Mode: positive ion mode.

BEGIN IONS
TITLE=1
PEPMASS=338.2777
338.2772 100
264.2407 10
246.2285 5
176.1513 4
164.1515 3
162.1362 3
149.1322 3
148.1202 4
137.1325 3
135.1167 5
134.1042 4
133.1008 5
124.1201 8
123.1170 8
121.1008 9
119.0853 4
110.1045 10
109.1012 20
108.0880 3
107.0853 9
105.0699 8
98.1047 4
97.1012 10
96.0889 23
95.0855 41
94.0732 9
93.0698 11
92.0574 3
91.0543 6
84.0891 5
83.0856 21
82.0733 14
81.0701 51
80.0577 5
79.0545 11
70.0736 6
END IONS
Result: A weak lead: MG 18:2, C21H38O4, [M+H-H2O]+. What was isolated is the M+1 isotope of that ion. Estimated probability 0.54. RT = 9.4 min

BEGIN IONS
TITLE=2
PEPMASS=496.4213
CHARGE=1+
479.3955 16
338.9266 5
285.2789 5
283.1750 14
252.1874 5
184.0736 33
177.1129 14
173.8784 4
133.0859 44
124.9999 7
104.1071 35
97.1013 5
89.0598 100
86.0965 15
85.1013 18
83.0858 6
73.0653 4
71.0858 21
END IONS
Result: Neutral losses: NH3 to 479.3955. Small ions: 133.0859 C6H13O3+, 104.1071 C5H14NO+, 89.0598 C4H9O2+, 86.0965 C5H12N+, 85.1013 C6H13+, 83.0858 C6H11+, 71.0858 C5H11+. RT = 9.6 min

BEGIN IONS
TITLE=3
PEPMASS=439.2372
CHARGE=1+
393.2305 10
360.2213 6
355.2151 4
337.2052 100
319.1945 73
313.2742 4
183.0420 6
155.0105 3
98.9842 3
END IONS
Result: Neutral losses: CH2O2 to 393.2305. Candidate ion formulas, none certain: C23H36ClN2O4+ (94% of fragment height). RT = 9.4 min

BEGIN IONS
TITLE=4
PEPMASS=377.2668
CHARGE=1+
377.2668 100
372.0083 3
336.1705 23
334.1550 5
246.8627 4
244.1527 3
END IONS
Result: Composition C21H38NaO4+; not identified further. Another ion of the same compound would help confirm this. RT = 9.4 min

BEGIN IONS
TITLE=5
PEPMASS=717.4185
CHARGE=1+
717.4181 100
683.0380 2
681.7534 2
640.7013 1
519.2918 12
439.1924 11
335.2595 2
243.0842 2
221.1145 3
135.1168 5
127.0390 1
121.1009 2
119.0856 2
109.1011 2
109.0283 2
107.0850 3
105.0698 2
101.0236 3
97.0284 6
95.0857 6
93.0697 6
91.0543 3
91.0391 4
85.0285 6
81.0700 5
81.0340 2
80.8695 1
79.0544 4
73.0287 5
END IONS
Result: Likely formula C38H62O11 ([M+Na]+, ion C38H62NaO11+). Estimated probability 0.73. RT = 9.7 min.
Peak formulas, by exact mass: m/z 717.4181 precursor | m/z 519.2918 C27H44NaO8+ (C11H18O3 lost) | m/z 243.0842 C9H16NaO6+ | m/z 221.1145 C11H18NaO3+ | m/z 135.1168 C10H15+ | m/z 127.0390 C6H7O3+ | m/z 119.0856 C9H11+ | m/z 109.1011 C8H13+ | m/z 109.0283 C6H5O2+ | m/z 107.0850 C8H11+ | m/z 105.0698 C8H9+ | m/z 101.0236 C4H5O3+ | m/z 97.0284 C5H5O2+ | m/z 95.0857 C7H11+ | m/z 93.0697 C7H9+ | m/z 91.0543 C7H7+ | m/z 91.0391 C3H7O3+ | m/z 85.0285 C4H5O2+ | m/z 81.0700 C6H9+ | m/z 81.0340 C5H5O+ | m/z 79.0544 C6H7+ | m/z 73.0287 C3H5O2+

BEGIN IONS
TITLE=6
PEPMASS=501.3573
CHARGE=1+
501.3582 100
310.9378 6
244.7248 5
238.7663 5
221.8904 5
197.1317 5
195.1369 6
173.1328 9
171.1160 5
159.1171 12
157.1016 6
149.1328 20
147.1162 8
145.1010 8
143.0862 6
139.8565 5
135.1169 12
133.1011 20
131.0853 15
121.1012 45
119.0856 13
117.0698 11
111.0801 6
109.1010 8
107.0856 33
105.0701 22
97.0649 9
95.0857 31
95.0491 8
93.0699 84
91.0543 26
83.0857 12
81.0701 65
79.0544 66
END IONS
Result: Best ion formula, uncertain: C31H49O5+. RT = 9.7 min.
Peak formulas, by exact mass: m/z 501.3582 precursor | m/z 197.1317 C15H17+ | m/z 173.1328 C13H17+ | m/z 171.1160 C13H15+ | m/z 159.1171 C12H15+ | m/z 157.1016 C12H13+ | m/z 149.1328 C11H17+ | m/z 147.1162 C11H15+ | m/z 145.1010 C11H13+ | m/z 143.0862 C11H11+ | m/z 135.1169 C10H15+ | m/z 133.1011 C10H13+ | m/z 131.0853 C10H11+ | m/z 119.0856 C9H11+ | m/z 117.0698 C9H9+ | m/z 111.0801 C7H11O+ | m/z 109.1010 C8H13+ | m/z 107.0856 C8H11+ | m/z 105.0701 C8H9+ | m/z 97.0649 C6H9O+ | m/z 95.0857 C7H11+ | m/z 95.0491 C6H7O+ | m/z 93.0699 C7H9+ | m/z 91.0543 C7H7+ | m/z 83.0857 C6H11+ | m/z 81.0701 C6H9+ | m/z 79.0544 C6H7+

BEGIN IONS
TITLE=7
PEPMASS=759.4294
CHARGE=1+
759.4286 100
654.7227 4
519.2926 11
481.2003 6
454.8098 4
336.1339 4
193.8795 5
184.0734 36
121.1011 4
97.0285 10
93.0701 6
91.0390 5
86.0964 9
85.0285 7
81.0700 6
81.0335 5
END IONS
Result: Small ions: 97.0285 C5H5O2+, 93.0701 C7H9+, 91.0390 C3H7O3+, 86.0964 C5H12N+, 85.0285 C4H5O2+, 81.0700 C6H9+, 81.0335 C5H5O+. RT = 9.6 min

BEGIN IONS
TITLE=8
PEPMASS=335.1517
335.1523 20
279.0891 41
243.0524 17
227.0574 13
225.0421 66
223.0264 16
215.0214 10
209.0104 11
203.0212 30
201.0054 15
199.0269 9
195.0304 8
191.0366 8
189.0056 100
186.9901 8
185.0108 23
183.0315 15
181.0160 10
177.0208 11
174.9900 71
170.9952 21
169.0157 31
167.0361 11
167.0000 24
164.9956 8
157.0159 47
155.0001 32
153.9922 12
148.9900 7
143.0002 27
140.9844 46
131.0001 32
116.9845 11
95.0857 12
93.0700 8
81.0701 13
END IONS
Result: Likely nickel adduct ion: NiC16H27N3O+. Estimated probability 0.84. RT = 9.8 min

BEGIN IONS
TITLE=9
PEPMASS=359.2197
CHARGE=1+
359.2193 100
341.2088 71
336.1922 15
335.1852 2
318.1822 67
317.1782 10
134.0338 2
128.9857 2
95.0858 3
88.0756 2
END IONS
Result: Best ion formula, uncertain: C20H32NaO4+. RT = 9.8 min

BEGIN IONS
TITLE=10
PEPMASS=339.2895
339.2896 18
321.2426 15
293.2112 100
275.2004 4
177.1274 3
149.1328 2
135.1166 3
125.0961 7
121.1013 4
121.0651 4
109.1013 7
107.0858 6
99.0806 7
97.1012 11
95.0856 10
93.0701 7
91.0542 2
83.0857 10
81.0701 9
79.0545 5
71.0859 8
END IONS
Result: Composition C21H39O3+; not identified further. Some main peaks are unassigned, so the spectrum may be mixed. RT = 9.6 min

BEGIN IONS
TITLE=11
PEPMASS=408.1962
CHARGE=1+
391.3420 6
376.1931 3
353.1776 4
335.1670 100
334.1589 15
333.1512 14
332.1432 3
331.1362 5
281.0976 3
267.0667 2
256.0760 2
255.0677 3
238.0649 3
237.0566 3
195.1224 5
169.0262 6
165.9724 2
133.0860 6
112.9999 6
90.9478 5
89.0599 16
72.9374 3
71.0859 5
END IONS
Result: Small ions: 133.0860 C6H13O3+, 89.0599 C4H9O2+. RT = 9.4 min

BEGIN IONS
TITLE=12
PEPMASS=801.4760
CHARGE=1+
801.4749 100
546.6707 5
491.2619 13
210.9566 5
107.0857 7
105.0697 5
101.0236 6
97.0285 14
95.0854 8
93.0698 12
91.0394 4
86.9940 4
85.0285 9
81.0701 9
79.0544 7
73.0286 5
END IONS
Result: Best ion formula, uncertain: C43H70NaO12+. Estimated probability 0.74. RT = 9.4 min.
Peak formulas, by exact mass: m/z 801.4749 precursor | m/z 491.2619 C25H40NaO8+ | m/z 107.0857 C8H11+ | m/z 105.0697 C8H9+ | m/z 101.0236 C4H5O3+ | m/z 97.0285 C5H5O2+ | m/z 95.0854 C7H11+ | m/z 93.0698 C7H9+ | m/z 91.0394 C3H7O3+ | m/z 85.0285 C4H5O2+ | m/z 81.0701 C6H9+ | m/z 79.0544 C6H7+ | m/z 73.0286 C3H5O2+

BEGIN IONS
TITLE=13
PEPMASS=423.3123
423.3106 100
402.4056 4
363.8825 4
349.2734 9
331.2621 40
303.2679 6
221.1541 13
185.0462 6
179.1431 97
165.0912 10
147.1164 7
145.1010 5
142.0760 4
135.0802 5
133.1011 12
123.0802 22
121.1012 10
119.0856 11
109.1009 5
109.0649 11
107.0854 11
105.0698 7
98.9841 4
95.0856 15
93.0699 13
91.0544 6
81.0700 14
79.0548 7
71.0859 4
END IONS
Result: Likely formula C25H42O5 ([M+H]+, ion C25H43O5+). Estimated probability 0.81. RT = 9.7 min.
Peak formulas, by exact mass: m/z 423.3106 precursor | m/z 349.2734 C22H37O3+ (C3H6O2 lost) | m/z 303.2679 C21H35O+ (C4H8O4 lost) | m/z 221.1541 C14H21O2+ | m/z 179.1431 C12H19O+ | m/z 165.0912 C10H13O2+ | m/z 147.1164 C11H15+ | m/z 145.1010 C11H13+ | m/z 135.0802 C9H11O+ | m/z 133.1011 C10H13+ | m/z 123.0802 C8H11O+ | m/z 119.0856 C9H11+ | m/z 109.1009 C8H13+ | m/z 109.0649 C7H9O+ | m/z 107.0854 C8H11+ | m/z 105.0698 C8H9+ | m/z 95.0856 C7H11+ | m/z 93.0699 C7H9+ | m/z 91.0544 C7H7+ | m/z 81.0700 C6H9+ | m/z 79.0548 C6H7+ | m/z 71.0859 C5H11+
Possible structures for C25H42O5 [M+H]+ (probability): CCCCCc1oc(C=CCCCCCCCCC(=O)OCC(O)CO)c(C)c1C (in silico) (16%) | something else (84%)

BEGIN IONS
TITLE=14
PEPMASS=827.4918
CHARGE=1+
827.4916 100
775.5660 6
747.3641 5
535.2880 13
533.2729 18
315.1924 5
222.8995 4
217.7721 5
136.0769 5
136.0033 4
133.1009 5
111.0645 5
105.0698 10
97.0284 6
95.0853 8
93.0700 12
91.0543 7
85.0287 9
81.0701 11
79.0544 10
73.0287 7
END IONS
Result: Best ion formula, uncertain: C45H72NaO12+. Estimated probability 0.56. RT = 9.8 min.
Peak formulas, by exact mass: m/z 827.4916 precursor | m/z 535.2880 C27H44NaO9+ | m/z 533.2729 C27H42NaO9+ | m/z 315.1924 C18H28NaO3+ | m/z 133.1009 C10H13+ | m/z 105.0698 C8H9+ | m/z 97.0284 C5H5O2+ | m/z 95.0853 C7H11+ | m/z 93.0700 C7H9+ | m/z 91.0543 C7H7+ | m/z 85.0287 C4H5O2+ | m/z 81.0701 C6H9+ | m/z 79.0544 C6H7+ | m/z 73.0287 C3H5O2+

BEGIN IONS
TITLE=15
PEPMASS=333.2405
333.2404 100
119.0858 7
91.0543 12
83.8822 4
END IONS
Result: A weak lead: FA 18:2;O methyl ester, C19H34O3, [M+Na]+. Estimated probability 0.53. RT = 9.5 min.
Peak formulas, by exact mass: m/z 333.2404 precursor | m/z 119.0858 C9H11+ | m/z 91.0543 C7H7+

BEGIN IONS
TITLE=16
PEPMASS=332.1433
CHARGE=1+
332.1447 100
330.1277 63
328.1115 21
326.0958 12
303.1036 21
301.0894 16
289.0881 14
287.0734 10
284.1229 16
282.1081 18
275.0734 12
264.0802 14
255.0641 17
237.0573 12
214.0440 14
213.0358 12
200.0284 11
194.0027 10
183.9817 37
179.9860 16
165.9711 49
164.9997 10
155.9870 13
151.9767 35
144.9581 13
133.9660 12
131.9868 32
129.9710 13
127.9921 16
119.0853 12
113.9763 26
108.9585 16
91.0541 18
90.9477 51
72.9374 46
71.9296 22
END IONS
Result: Likely iron adduct ion: FeC18H28O2+. Estimated probability 0.85. RT = 9.8 min

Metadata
Organisms in the study include: Homo sapiens, Solanum lycopersicum
Instrument: Q Exactive
Preparation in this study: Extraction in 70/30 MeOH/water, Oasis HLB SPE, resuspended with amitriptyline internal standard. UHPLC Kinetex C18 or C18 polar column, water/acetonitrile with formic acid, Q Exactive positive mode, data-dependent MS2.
Group: mixture percent fecal 1_fecal 2_tomato_serum: 0_0_75_25
Method: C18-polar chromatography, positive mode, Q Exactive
Material: mixture of extracts
Extract: 70/30 methanol/water, SPE
Project: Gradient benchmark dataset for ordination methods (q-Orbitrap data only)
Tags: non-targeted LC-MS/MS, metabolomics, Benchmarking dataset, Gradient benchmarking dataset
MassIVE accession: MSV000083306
